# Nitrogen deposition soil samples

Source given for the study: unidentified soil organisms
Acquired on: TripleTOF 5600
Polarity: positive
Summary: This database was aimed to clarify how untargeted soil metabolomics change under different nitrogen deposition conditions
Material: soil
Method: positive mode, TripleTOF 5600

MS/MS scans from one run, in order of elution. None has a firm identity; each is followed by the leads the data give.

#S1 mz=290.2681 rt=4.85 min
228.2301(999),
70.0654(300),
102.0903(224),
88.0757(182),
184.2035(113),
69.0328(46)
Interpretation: Small ions: 88.0757 C4H10NO+, 70.0654 C4H8N+. Commonly read as 70.0654 (proline immonium), though other structures fit.

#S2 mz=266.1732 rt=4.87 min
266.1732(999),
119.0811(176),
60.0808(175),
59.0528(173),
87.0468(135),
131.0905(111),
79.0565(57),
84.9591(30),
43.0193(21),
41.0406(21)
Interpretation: Ion formula C13H25NNaO3+; adduct and structure open. Another ion of the same compound would help confirm this.

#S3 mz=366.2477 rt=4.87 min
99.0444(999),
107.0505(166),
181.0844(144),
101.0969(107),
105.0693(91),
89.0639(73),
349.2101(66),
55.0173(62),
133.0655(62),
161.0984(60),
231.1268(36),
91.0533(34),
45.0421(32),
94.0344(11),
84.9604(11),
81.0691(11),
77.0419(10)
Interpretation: [M+NH4]+ of C17H32O7; best candidate, uncertain: C=CC(=O)OCCOCCOCCOCCOCCOCCCC. Class: Carboxylic acids and derivatives.
Peak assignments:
  55.0173 C3H3O+
  99.0444 C5H7O2+
  101.0969 C6H13O+
  105.0693 C8H9+
  133.0655 C9H9O+
Chance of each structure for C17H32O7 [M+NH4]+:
  C=CC(=O)OCCOCCOCCOCCOCCOCCCC, p=60%
  something else, p=40%

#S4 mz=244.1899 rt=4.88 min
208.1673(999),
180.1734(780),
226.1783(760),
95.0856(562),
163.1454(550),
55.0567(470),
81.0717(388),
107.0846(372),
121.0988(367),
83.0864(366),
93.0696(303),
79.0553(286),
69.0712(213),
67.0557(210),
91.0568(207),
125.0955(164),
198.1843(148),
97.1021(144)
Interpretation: Ion formula C13H26NO3+; adduct and structure open. Another ion of the same compound would help confirm this.

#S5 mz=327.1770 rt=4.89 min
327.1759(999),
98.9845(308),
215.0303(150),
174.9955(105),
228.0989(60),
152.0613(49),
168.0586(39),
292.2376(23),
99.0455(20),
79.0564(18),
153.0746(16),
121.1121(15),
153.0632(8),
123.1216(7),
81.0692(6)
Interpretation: Best ion formula, uncertain: C15H28NaO6+. Another ion of the same compound would help confirm this.

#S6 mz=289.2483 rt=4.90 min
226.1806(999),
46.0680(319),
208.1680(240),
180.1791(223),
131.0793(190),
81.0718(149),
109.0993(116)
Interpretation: Likely formula C15H29NO3 ([M+NH4]+, ion C15H33N2O3+). This scan alone may not settle the call.
Peak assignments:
  208.1680 C13H22NO+
  226.1806 C13H24NO2+
Chance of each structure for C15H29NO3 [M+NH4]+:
  N-Dodecanoyl-N-methylglycine, CCCCCCCCCCCC(=O)N(C)CC(=O)O, p=13%
  7-(octanoylamino)heptanoic acid, CCCCCCCC(=O)NCCCCCCC(=O)O, p=3%
  7-(octylamino)-7-oxoheptanoic acid, CCCCCCCCNC(=O)CCCCCC(=O)O, p=3%
  something else, p=81%

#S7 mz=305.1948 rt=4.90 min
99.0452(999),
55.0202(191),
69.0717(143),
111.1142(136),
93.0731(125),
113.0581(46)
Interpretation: Best ion formula, uncertain: C15H29O6+. This scan alone may not settle the call.

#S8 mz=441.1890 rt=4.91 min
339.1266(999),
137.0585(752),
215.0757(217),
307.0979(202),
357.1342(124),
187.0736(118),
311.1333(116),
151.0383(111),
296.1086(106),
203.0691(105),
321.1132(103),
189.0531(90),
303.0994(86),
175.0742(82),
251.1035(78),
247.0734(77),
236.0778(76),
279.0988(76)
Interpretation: Best ion formula, uncertain: C25H29O7+.

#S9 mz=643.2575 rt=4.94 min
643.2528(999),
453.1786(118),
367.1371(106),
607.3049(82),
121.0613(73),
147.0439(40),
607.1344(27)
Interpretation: [M+Na]+ of C28H44O15; best candidate, uncertain: CC(O)CC(=O)OC(C)CC(=O)OC(C)CC(=O)OC(C)CC(=O)OC(C)CC(=O)OC(C)CC(=O)OC(C)CC(=O)O. This scan alone may not settle the call.
Peak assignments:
  121.0613 C6H10NaO+
  147.0439 C9H7O2+
  453.1786 C15H33O15+
  643.2528 precursor
Chance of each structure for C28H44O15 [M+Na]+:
  CC(O)CC(=O)OC(C)CC(=O)OC(C)CC(=O)OC(C)CC(=O)OC(C)CC(=O)OC(C)CC(=O)OC(C)CC(=O)O, p=70%
  something else, p=30%

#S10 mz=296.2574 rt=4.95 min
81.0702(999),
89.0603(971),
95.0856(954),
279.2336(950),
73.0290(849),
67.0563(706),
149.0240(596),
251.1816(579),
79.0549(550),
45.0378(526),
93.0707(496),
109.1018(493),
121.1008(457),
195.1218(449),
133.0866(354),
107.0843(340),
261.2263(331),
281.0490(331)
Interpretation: Ion formula C18H34NO2+; adduct and structure open. This scan alone may not settle the call.
Peak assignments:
  73.0290 C3H5O2+
  79.0549 C6H7+
  81.0702 C6H9+
  93.0707 C7H9+
  95.0856 C7H11+
  109.1018 C8H13+
  121.1008 C9H13+

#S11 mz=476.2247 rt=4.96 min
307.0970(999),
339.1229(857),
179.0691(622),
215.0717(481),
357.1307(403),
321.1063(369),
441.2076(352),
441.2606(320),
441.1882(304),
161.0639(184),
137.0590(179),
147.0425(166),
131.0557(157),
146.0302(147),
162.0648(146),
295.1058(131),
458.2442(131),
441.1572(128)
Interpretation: Best ion formula, uncertain: C23H35NNaO8+. Another ion of the same compound would help confirm this.
Peak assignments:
  137.0590 C8H9O2+
  147.0425 C7H8NaO2+
  179.0691 C10H11O3+
  295.1058 C14H17NO6+•
  339.1229 C20H19O5+

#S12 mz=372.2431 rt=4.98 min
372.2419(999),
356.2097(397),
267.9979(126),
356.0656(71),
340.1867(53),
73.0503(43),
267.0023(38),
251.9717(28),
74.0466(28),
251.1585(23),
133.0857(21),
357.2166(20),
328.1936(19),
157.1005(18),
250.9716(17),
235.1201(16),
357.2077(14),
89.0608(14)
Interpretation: Ion formula C25H30N3+; adduct and structure open. This scan alone may not settle the call.
Peak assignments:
  157.1005 C12H13+
  356.2097 C24H26N3+
  372.2419 precursor

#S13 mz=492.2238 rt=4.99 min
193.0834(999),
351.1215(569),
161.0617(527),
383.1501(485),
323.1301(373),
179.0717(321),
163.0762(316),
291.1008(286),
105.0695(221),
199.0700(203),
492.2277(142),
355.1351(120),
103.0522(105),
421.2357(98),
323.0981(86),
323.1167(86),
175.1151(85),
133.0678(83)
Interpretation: Best ion formula, uncertain: C25H34NO9+. This scan alone may not settle the call. Much of the strong signal is not assigned to this ion.

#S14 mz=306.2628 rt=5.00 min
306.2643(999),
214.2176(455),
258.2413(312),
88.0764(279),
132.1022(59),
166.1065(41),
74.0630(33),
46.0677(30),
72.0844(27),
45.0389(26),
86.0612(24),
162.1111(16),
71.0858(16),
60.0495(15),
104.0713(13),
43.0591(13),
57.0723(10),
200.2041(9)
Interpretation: Best ion formula, uncertain: C16H36NO4+.
Peak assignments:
  88.0764 C4H10NO+
  132.1022 C6H14NO2+
  166.1065 C6H16NO4+
  214.2176 C13H28NO+
  258.2413 C15H32NO2+
  306.2643 precursor
Chance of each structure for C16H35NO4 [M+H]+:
  3-[decyl(2,3-dihydroxypropyl)amino]propane-1,2-diol, CCCCCCCCCCN(CC(O)CO)CC(O)CO, p=9%
  CCCCCCCCCC[N+]([O-])(CCO)CCOCCO (in silico), p=6%
  something else, p=85%

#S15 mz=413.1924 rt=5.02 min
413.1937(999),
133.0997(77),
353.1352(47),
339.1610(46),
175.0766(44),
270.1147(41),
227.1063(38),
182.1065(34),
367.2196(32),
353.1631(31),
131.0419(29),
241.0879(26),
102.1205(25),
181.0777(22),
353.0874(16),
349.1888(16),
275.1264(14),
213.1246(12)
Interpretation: Best ion formula, uncertain: C22H30NaO6+. Another ion of the same compound would help confirm this.

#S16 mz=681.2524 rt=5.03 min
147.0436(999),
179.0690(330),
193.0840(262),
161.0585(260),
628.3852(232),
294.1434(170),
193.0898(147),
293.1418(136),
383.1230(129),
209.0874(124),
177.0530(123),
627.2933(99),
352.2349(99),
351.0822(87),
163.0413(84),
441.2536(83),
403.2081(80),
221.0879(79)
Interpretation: Best ion formula, uncertain: C36H41O13+.
Peak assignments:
  147.0436 C9H7O2+
  161.0585 C10H9O2+
  179.0690 C10H11O3+
  403.2081 C30H27O+

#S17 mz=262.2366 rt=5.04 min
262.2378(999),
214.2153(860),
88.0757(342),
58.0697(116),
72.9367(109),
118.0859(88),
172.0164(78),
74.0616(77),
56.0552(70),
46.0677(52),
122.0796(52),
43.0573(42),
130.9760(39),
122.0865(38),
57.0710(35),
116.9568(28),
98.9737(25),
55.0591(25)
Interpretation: Likely formula C14H31NO3 ([M+H]+, ion C14H32NO3+). This scan alone may not settle the call.
Peak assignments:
  88.0757 C4H10NO+
  118.0859 C5H12NO2+
  214.2153 C13H28NO+
  262.2378 precursor
Chance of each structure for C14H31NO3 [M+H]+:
  N,N-bis(2-hydroxyethyl)decan-1-amine oxide, CCCCCCCCCC[N+]([O-])(CCO)CCO, p=31%
  something else, p=69%

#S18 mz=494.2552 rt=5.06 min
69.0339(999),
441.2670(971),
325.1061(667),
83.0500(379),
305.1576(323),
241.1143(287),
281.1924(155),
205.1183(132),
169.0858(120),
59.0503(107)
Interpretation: Small ions: 83.0500 C5H7O+, 69.0339 C4H5O+.

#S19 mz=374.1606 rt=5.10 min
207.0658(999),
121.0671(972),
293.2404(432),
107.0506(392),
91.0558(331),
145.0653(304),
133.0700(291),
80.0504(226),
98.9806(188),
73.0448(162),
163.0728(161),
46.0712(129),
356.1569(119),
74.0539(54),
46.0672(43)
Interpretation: Likely formula C20H23NO6 ([M+H]+, ion C20H24NO6+).

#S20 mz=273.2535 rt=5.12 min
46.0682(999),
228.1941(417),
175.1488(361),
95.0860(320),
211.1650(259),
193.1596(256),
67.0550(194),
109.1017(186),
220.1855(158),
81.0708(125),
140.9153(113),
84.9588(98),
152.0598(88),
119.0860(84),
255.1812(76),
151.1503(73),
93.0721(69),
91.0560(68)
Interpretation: Small ions: 67.0550 C5H7+.

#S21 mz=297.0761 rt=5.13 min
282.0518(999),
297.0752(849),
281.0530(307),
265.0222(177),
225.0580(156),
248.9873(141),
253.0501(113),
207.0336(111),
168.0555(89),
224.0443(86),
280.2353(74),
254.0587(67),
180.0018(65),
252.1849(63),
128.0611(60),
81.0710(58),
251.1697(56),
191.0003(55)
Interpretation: Likely formula C17H12O5 ([M+H]+, ion C17H13O5+).
Peak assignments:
  253.0501 C15H9O4+
  282.0518 C16H10O5+•
  297.0752 precursor

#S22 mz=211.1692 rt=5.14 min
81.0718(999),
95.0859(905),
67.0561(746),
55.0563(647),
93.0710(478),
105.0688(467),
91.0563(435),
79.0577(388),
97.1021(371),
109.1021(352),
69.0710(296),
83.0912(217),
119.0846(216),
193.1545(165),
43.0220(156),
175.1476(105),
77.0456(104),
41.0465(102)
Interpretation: Ion formula C13H23O2+; adduct and structure open. This scan alone may not settle the call. Much of the strong signal is not assigned to this ion.

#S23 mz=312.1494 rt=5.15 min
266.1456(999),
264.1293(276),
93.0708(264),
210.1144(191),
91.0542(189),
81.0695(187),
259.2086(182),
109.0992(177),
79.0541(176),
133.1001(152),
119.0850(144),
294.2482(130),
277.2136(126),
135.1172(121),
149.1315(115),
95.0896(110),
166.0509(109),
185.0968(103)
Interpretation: Small ions: 135.1172 C10H15+, 119.0850 C9H11+, 93.0708 C7H9+, 91.0542 C7H7+, 81.0695 C6H9+, 79.0541 C6H7+. Commonly read as 91.0542 (benzyl or tropylium), though other structures fit.

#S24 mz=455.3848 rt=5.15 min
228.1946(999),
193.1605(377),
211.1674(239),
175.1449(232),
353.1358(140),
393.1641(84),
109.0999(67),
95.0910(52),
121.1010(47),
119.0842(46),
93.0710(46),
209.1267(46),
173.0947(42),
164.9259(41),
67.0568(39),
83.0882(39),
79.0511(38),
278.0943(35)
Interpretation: Best ion formula, uncertain: C26H51N2O4+. The call may need more than this one scan.
Peak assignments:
  121.1010 C9H13+
  175.1449 C8H19N2O2+
  228.1946 C13H26NO2+

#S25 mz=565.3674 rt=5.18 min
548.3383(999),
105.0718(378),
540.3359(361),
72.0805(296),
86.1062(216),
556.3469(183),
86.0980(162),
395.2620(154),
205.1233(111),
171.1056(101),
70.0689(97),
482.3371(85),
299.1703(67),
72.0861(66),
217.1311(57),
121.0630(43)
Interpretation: Best ion formula, uncertain: C31H53N2O5S+.
Peak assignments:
  72.0805 C4H10N+
  205.1233 C13H17O2+
  395.2620 C23H39O3S+
  548.3383 C31H50NO5S+
